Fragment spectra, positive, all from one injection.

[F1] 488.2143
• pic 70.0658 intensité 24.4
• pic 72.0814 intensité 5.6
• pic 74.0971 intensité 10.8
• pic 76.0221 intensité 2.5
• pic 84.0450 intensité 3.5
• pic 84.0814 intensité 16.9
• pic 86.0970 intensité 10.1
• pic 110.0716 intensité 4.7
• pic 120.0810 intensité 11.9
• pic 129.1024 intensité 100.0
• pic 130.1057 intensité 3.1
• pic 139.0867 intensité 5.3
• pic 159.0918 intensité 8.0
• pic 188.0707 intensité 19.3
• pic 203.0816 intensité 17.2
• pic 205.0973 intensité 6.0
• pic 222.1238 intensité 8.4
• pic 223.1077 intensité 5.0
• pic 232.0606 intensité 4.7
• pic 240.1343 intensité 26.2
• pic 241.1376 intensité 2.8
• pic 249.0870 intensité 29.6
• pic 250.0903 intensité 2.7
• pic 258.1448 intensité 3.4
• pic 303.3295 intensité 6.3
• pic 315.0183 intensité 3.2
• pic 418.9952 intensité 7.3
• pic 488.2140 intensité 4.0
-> Low-mass fragments fit 159.0918 C10H11N2+, 139.0867 C7H11N2O+, 129.1024 C6H13N2O+, 120.0810 C8H10N+, 86.0970 C5H12N+, 84.0814 C5H10N+, 74.0971 C4H12N+, 72.0814 C4H10N+, 70.0658 C4H8N+. Commonly read as 84.0814 (lysine or pipecolate immonium), 70.0658 (proline immonium), though other structures fit. No formula scored well. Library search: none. Observed at 555 s.

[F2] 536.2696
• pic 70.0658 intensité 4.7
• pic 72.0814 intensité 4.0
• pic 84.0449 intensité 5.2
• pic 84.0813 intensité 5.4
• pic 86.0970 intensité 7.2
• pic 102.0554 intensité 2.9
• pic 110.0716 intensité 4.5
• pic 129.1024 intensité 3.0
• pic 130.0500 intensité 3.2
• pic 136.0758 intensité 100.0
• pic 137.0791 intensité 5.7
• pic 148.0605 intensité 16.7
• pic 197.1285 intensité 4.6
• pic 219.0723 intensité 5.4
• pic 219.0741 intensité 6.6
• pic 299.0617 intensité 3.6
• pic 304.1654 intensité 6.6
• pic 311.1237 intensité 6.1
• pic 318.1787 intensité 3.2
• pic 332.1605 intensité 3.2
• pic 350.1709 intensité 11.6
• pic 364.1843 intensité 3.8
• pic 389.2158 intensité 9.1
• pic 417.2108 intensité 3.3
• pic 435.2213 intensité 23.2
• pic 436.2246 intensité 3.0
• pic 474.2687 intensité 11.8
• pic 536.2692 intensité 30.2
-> Low-mass fragments fit 136.0758 C8H10NO+, 86.0970 C5H12N+, 84.0813 C5H10N+, 84.0449 C4H6NO+. Commonly read as 136.0758 (tyrosine immonium), though other structures fit. No formula scored well. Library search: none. Observed at 555 s.

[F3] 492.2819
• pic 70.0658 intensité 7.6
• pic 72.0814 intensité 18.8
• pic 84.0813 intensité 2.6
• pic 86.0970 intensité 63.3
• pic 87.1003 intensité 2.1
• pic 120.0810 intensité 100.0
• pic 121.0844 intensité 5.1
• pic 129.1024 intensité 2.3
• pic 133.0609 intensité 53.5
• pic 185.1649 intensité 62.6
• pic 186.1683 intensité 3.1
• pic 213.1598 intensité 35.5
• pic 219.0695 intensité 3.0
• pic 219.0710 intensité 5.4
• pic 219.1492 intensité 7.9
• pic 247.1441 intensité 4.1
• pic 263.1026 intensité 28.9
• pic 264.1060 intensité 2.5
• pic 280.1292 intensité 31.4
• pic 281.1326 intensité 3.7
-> Ion C24H38N5O6+, likely [M+H]+ of C24H37N5O6; structure open. Estimated probability 0.77. Observed at 563 s.
Annotated peaks: 280.1292 C13H18N3O4+ | 263.1026 C13H15N2O4+ | 247.1441 C14H19N2O2+ | 219.1492 C13H19N2O+ | 213.1598 C11H21N2O2+ | 185.1649 C10H21N2O+ | 133.0609 C4H9N2O3+ | 120.0810 C8H10N+ | 86.0970 C5H12N+ | 72.0814 C4H10N+ | 70.0658 C4H8N+

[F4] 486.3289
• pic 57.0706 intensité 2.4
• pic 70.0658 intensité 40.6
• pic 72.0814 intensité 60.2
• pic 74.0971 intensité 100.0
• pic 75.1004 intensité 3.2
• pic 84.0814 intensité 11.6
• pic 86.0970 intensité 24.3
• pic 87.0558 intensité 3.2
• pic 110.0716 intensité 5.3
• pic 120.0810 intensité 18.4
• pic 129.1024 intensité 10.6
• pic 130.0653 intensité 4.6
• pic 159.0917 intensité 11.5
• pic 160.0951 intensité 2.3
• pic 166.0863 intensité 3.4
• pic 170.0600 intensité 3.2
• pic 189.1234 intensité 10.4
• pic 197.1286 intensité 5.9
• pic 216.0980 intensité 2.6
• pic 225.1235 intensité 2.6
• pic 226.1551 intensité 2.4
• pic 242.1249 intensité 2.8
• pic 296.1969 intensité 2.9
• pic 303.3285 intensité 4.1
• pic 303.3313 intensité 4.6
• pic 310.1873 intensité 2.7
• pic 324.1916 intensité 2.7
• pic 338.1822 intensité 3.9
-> Low-mass fragments fit 159.0917 C10H11N2+, 129.1024 C6H13N2O+, 120.0810 C8H10N+, 110.0716 C5H8N3+, 86.0970 C5H12N+, 84.0814 C5H10N+, 74.0971 C4H12N+, 72.0814 C4H10N+, 70.0658 C4H8N+. Commonly read as 120.0810 (phenylalanine immonium), 86.0970 (leucine or isoleucine immonium), 70.0658 (proline immonium), though other structures fit. No formula scored well. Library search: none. Observed at 564 s.

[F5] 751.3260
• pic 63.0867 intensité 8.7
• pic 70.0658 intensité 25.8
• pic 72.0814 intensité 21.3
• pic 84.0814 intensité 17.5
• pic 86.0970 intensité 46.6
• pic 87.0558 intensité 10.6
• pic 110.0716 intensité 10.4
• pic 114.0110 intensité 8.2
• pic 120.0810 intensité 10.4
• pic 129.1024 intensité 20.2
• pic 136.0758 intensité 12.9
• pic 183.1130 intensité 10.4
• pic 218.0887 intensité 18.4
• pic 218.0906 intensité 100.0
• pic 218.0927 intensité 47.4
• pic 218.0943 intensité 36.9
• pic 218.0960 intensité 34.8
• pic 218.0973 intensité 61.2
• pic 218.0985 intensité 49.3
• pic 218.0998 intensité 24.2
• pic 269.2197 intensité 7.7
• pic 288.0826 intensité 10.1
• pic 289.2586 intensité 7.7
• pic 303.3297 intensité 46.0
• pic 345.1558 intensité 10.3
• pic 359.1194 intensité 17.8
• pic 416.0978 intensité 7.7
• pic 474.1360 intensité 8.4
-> Low-mass fragments fit 129.1024 C6H13N2O+, 120.0810 C8H10N+, 110.0716 C5H8N3+, 87.0558 C3H7N2O+, 86.0970 C5H12N+, 84.0814 C5H10N+, 72.0814 C4H10N+, 70.0658 C4H8N+. Commonly read as 86.0970 (leucine or isoleucine immonium), 84.0814 (lysine or pipecolate immonium), 70.0658 (proline immonium), though other structures fit. No formula scored well. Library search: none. Observed at 564 s.

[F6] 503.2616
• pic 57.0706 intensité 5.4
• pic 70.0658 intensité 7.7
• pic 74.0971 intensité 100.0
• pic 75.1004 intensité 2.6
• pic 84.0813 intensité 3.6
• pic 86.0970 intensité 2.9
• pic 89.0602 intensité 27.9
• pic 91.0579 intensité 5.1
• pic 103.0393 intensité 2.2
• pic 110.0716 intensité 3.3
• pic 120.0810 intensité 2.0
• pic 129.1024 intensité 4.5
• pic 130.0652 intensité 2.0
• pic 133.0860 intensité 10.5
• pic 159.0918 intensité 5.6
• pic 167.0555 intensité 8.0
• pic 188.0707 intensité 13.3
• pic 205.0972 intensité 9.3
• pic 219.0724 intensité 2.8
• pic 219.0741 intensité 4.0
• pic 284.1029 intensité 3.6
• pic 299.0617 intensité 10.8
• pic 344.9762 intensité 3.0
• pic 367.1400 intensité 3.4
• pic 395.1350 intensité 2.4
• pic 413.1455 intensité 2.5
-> Low-mass fragments fit 159.0918 C10H11N2+, 133.0860 C6H13O3+, 89.0602 C4H9O2+, 74.0971 C4H12N+, 70.0658 C4H8N+, 57.0706 C4H9+. Commonly read as 89.0602 (polyethylene glycol unit), though other structures fit. No formula scored well. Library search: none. Observed at 567 s.

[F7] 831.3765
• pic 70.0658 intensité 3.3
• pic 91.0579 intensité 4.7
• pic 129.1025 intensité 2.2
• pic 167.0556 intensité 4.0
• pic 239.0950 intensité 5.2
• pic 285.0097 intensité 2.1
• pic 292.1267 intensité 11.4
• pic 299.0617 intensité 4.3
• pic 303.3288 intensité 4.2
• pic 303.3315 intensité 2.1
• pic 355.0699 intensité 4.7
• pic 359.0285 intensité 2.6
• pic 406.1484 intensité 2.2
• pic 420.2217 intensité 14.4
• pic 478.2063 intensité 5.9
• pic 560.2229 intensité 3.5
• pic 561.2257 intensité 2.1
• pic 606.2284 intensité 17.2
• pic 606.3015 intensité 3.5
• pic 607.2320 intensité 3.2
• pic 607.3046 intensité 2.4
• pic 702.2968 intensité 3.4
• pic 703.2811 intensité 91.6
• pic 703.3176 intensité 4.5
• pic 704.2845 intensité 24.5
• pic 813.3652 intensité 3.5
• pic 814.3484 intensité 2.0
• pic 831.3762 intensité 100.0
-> Ion C38H52N10NaO10+, likely [M+Na]+ of C38H52N10O10; structure open. Another ion of the same compound would help confirm this. Estimated probability 0.86. Observed at 572 s.
Annotated peaks: 831.3762 C38H52N10NaO10+ (precursor) | 703.2811 C32H40N8NaO9+ loss of C6H12N2O | 167.0556 C5H11O6+

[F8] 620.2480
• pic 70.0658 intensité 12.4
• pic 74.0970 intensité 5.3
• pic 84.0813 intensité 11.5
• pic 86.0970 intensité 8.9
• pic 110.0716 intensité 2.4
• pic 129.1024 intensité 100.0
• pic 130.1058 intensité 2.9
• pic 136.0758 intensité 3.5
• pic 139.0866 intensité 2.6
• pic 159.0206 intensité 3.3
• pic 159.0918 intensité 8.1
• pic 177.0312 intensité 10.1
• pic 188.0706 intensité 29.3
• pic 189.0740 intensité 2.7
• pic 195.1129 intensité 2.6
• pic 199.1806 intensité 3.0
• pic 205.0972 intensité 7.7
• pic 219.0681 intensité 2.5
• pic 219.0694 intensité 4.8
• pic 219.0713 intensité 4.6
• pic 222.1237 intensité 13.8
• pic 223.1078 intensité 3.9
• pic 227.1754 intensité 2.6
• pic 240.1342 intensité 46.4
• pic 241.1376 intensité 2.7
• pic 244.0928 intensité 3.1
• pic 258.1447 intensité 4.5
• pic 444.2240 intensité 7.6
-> Low-mass fragments fit 159.0918 C10H11N2+, 129.1024 C6H13N2O+, 86.0970 C5H12N+, 84.0813 C5H10N+, 74.0970 C4H12N+, 70.0658 C4H8N+. No formula scored well. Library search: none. Observed at 580 s.

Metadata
Source: Vipera
Acquired on: Q Exactive HF
Preparation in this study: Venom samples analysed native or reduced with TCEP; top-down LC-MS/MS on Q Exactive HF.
Sample metadata: treatment: reduced with TCEP; material: venom
Study: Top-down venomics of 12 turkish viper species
Keywords: Venom, Top-down proteomics, Top-down venomics
